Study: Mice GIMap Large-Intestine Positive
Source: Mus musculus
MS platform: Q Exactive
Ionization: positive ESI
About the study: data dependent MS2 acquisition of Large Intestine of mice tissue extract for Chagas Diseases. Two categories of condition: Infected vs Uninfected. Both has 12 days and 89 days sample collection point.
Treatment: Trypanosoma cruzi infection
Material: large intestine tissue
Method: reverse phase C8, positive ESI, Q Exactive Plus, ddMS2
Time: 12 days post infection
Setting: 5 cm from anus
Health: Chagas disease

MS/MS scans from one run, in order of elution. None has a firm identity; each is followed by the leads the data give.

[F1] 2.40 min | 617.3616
56.0498 5 C3H6N+
60.0446 7 C2H6NO+
69.0700 6 C5H9+
70.0652 92 C4H8N+
71.0685 3
72.0808 18 C4H10N+
74.0601 6 C3H8NO+
84.0444 11 C4H6NO+
84.0808 21 C5H10N+
86.0964 100 C5H12N+
98.0600 5 C5H8NO+
102.0550 6 C4H8NO2+
110.0713 8 C5H8N3+
112.0869 11 C5H10N3+
113.0709 3
115.0866 12 C5H11N2O+
120.0807 5 C8H10N+
129.1022 14 C6H13N2O+
136.0759 3
211.1564 6
225.1230 4 C11H17N2O3+
253.1659 9 C12H21N4O2+
399.2350 5
617.3613 36 C26H49N8O9+ precursor
Result: Likely formula C26H48N8O9 ([M+H]+, ion C26H49N8O9+). (p = 0.75)

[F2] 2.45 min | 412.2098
60.0810 14 C3H10N+
67.0543 8 C5H7+
70.0652 9 C4H8N+
71.0729 5
84.0808 3
86.0964 51 C5H12N+
104.1069 100 C5H14NO+
109.1011 8 C8H13+
120.0807 4 C8H10N+
124.9998 25 C2H6O4P+
184.0733 90 C5H15NO4P+
394.1985 6 C17H33NO7P+
412.2091 44 C17H35NO8P+ precursor
Result: Tentatively the lipid LPC 9:1;O (C17H34NO8P, [M+H]+). (p = 0.76)

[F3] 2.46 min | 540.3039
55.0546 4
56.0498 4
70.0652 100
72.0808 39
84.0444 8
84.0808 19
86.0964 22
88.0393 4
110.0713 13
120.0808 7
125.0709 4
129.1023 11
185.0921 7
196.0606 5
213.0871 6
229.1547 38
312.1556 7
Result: Small ions: 129.1023 C6H13N2O+, 120.0808 C8H10N+, 110.0713 C5H8N3+, 86.0964 C5H12N+, 84.0808 C5H10N+, 84.0444 C4H6NO+, 72.0808 C4H10N+, 70.0652 C4H8N+. Often a marker: 86.0964 (leucine or isoleucine immonium), 84.0808 (lysine or pipecolate immonium), 70.0652 (proline immonium); isomers are possible. No formula scored well. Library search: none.

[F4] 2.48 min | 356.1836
60.0810 14 C3H10N+
70.0652 24 C4H8N+
71.0729 4
71.0856 7 C5H11+
72.0809 6 C4H10N+
84.0444 4 C4H6NO+
84.0808 9 C5H10N+
86.0964 54 C5H12N+
104.1070 100 C5H14NO+
110.0713 7
120.0809 5 C8H10N+
124.9998 22 C2H6O4P+
129.1022 5
173.1172 8 C9H17O3+
184.0734 96 C5H15NO4P+
338.1725 11 C14H29NO6P+
356.1833 38 C14H31NO7P+ precursor
Result: Probably LPC 6:0, C14H30NO7P, as [M+H]+. (p = 0.71)

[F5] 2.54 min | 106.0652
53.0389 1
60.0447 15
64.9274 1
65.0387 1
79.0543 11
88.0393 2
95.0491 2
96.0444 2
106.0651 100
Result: Best ion formula, uncertain: C7H8N+.

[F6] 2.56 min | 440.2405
60.0810 16 C3H10N+
67.0543 3
70.0652 4
71.0730 5
81.0699 5 C6H9+
86.0964 51 C5H12N+
95.0855 6 C7H11+
104.1069 100 C5H14NO+
124.9998 25 C2H6O4P+
184.0733 97 C5H15NO4P+
422.2305 7 C19H37NO7P+
440.2406 41 C19H39NO8P+ precursor
Result: Tentatively the lipid PC 11:0 (C19H38NO8P, [M+H]+). (p = 0.95)

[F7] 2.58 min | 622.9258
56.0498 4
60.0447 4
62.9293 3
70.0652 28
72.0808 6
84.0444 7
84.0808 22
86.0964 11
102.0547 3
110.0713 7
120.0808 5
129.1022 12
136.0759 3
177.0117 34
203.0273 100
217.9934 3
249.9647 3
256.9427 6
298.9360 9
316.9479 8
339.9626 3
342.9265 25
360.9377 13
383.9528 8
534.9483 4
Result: Small ions: 129.1022 C6H13N2O+, 110.0713 C5H8N3+, 86.0964 C5H12N+, 84.0808 C5H10N+, 84.0444 C4H6NO+, 72.0808 C4H10N+, 70.0652 C4H8N+. Often a marker: 84.0808 (lysine or pipecolate immonium), 70.0652 (proline immonium); isomers are possible. No formula scored well. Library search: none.

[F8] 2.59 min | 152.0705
56.0496 9 C3H6N+
63.0066 3
67.0542 3 C5H7+
79.0542 12 C6H7+
80.0494 6 C5H6N+
81.0336 3 C5H5O+
82.0652 10 C5H8N+
88.0042 10
92.0494 3 C6H6N+
95.0603 30
96.0443 5 C5H6NO+
96.0808 20 C6H10N+
97.0099 3
101.0252 3
106.0489 10
106.0651 20 C7H8N+
107.0491 28 C7H7O+
110.0600 58 C6H8NO+
110.0965 41
111.0204 7
115.9641 3
124.0756 27 C7H10NO+
124.0865 15
129.0202 7
134.0602 33 C8H8NO+
134.0963 5
135.0281 5
152.0701 100 C8H10NO2+ precursor
Result: Likely formula C8H9NO2 ([M+H]+, ion C8H10NO2+). (p = 0.72)

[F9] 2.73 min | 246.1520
55.0546 17 C4H7+
57.0702 9 C4H9+
58.9953 30 C2H3S+
67.0544 21 C5H7+
69.0699 24 C5H9+
70.0652 7 C4H8N+
76.0215 12 C2H6NS+
79.0542 7 C6H7+
81.0698 31 C6H9+
83.0855 10 C6H11+
85.0284 53 C4H5O2+
86.9900 12 C3H3OS+
87.0263 20 C4H7S+
88.0758 6 C4H10NO+
91.0542 5 C7H7+
101.0419 9 C5H9S+
105.0006 7 C3H5O2S+
105.0700 9 C8H9+
116.0528 7 C5H10NS+
123.1162 4 C9H15+
142.1590 39 C9H20N+
187.0981 7
196.0933 4
200.1468 21 C11H22NS+
205.1309 17
228.1833 5
229.1256 49 C12H21O2S+
246.1512 100 C12H24NO2S+ precursor
Result: [M+H]+ of C12H23NO2S; best candidate, uncertain: 2-octyl-1,3-thiazolidine-4-carboxylic acid, CCCCCCCCC1NC(C(=O)O)CS1. Likely class: Carboxylic acids and derivatives. (p = 0.62).
Candidates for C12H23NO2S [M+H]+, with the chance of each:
- 0.62 2-octyl-1,3-thiazolidine-4-carboxylic acid, CCCCCCCCC1NC(C(=O)O)CS1
- 0.38 something else

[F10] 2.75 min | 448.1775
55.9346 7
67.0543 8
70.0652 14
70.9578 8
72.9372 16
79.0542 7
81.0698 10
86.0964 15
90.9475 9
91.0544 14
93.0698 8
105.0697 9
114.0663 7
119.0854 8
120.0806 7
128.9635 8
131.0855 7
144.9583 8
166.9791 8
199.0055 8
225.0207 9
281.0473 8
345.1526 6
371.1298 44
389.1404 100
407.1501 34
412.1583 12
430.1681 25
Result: Neutral losses: H2O to 430.1681. Small ions: 131.0855 C10H11+, 120.0806 C8H10N+, 119.0854 C9H11+, 114.0663 C4H8N3O+, 105.0697 C8H9+, 93.0698 C7H9+, 91.0544 C7H7+, 86.0964 C5H12N+, 81.0698 C6H9+, 79.0542 C6H7+, 70.0652 C4H8N+, 67.0543 C5H7+. No formula scored well. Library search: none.

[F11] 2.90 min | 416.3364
60.0810 3
85.0284 38 C4H5O2+
91.0542 6 C7H7+
119.0855 100 C9H11+
120.0888 58
416.3367 22 C23H46NO5+ precursor
Result: Best ion formula, uncertain: C23H46NO5+. Another ion of the same compound would help confirm this. (p = 0.66)

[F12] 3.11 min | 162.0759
56.0498 20 C3H6N+
60.0810 28 C3H10N+
74.0599 6 C3H8NO+
84.0444 100 C4H6NO+
85.0284 17 C4H5O2+
91.0539 4
98.0601 6 C5H8NO+
99.0440 3
102.0549 5 C4H8NO2+
102.0915 14
103.0389 37 C4H7O3+
106.0651 8
107.0490 3
116.0493 27
116.0706 54 C5H10NO2+
120.0657 3
120.0805 3
130.0498 24 C5H8NO3+
134.0600 39
144.0444 25
144.0654 4
145.0495 8
162.0766 10 C6H12NO4+ precursor
Result: [M+H]+ of C6H11NO4; best candidate, uncertain: Glutamic acid gamma methyl ester, COC(=O)CCC(N)C(=O)O. Likely class: Carboxylic acids and derivatives. (p = 0.64).
Candidates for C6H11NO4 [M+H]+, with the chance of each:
- 0.64 Glutamic acid gamma methyl ester, COC(=O)CCC(N)C(=O)O
- 0.36 something else

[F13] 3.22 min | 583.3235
55.0546 5 C4H7+
57.0338 7 C3H5O+
57.0702 32 C4H9+
67.0544 11 C5H7+
69.0699 7 C5H9+
71.0856 17 C5H11+
81.0336 9 C5H5O+
81.0699 15 C6H9+
83.0855 6 C6H11+
85.1012 11 C6H13+
95.0856 18 C7H11+
97.1012 9 C7H13+
98.9842 88 H4O4P+
109.0284 5 C6H5O2+
109.1012 8 C8H13+
123.1164 3
155.0104 100 C3H8O5P+
267.2686 6 C18H35O+
317.0631 9 C9H18O10P+
341.3050 73 C21H41O3+
421.2711 8 C21H42O6P+
429.3209 6 C24H45O6+
Result: Probably LPI 18:0, C27H53O12P, as [M+H-H2O]+. (p = 0.85)

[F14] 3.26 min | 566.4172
57.0702 3
60.0810 16 C3H10N+
71.0730 7
86.0964 52 C5H12N+
98.9842 5 H4O4P+
104.1070 100 C5H14NO+
124.9998 27 C2H6O4P+
146.9818 4
184.0734 80 C5H15NO4P+
507.2477 8
548.4068 5 C29H59NO6P+
566.4164 21 C29H61NO7P+ precursor
Result: Probably LPC 21:0, C29H60NO7P, as [M+H]+. (p = 0.89)

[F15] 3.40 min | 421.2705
55.0545 3
57.0337 7 C3H5O+
57.0702 18 C4H9+
67.0543 6 C5H7+
69.0699 3
71.0856 11 C5H11+
81.0699 9 C6H9+
83.0854 5 C6H11+
85.1012 5 C6H13+
95.0855 12 C7H11+
97.1013 5 C7H13+
98.9842 100 H4O4P+
109.1012 7 C8H13+
155.0103 100 C3H8O5P+
169.0263 3
183.0417 87 C5H12O5P+
Result: Best ion formula, uncertain: C21H42O6P+. (p = 0.58)

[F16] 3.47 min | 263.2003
55.0545 39 C4H7+
57.0702 22 C4H9+
67.0543 71 C5H7+
69.0700 26 C5H9+
79.0542 65 C6H7+
81.0699 87 C6H9+
91.0542 66 C7H7+
93.0699 89 C7H9+
95.0855 57 C7H11+
105.0699 78 C8H9+
107.0855 46 C8H11+
109.1012 31 C8H13+
117.0700 19 C9H9+
119.0855 79 C9H11+
121.1011 31 C9H13+
131.0854 21 C10H11+
133.1012 70 C10H13+
135.1167 22 C10H15+
147.1167 39 C11H15+
149.1324 18 C11H17+
161.0959 22 C11H13O+
161.1323 28 C12H17+
175.1118 21 C12H15O+
193.1224 15 C12H17O2+
203.1792 17 C15H23+
245.1894 24 C17H25O+
245.2263 37
263.2007 100 C17H27O2+ precursor
Result: Tentatively the lipid FA 17:3;O (C17H28O3, [M+H-H2O]+). (p = 0.68)

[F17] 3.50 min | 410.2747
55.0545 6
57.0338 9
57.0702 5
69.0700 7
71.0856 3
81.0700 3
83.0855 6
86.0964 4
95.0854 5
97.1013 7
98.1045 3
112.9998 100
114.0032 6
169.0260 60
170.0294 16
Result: Best ion formula, uncertain: C20H42O6P+. What was isolated is the M+1 isotope of that ion. (p = 0.63)

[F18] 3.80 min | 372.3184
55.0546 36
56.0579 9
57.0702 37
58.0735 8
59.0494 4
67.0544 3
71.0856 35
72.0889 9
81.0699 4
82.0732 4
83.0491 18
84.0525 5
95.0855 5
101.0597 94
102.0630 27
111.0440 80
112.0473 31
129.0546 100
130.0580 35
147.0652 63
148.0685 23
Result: Small ions: 129.0546 C6H9O3+, 111.0440 C6H7O2+, 101.0597 C5H9O2+, 83.0491 C5H7O+, 71.0856 C5H11+, 57.0702 C4H9+, 55.0546 C4H7+. No formula scored well. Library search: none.

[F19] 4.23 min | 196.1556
55.0546 8 C4H7+
56.0496 8 C3H6N+
59.0607 7 C2H7N2+
70.0652 42 C4H8N+
72.0807 24 C4H10N+
80.0494 15 C5H6N+
85.0760 27 C4H9N2+
95.0602 8 C5H7N2+
97.0761 19 C5H9N2+
108.0443 23
109.0760 15 C6H9N2+
110.0714 15 C5H8N3+
111.0443 7
111.0914 27 C6H11N2+
112.0870 41 C5H10N3+
113.1071 18 C6H13N2+
113.9638 9
114.1026 45 C5H12N3+
136.0869 8 C7H10N3+
137.1076 7 C8H13N2+
138.1024 44 C7H12N3+
150.0915 15
153.1132 22 C7H13N4+
154.1225 19
155.1288 25 C7H15N4+
168.1017 100
179.1291 38 C9H15N4+
196.1561 37 C9H18N5+ precursor
Result: Best ion formula, uncertain: C9H18N5+. (p = 0.89)
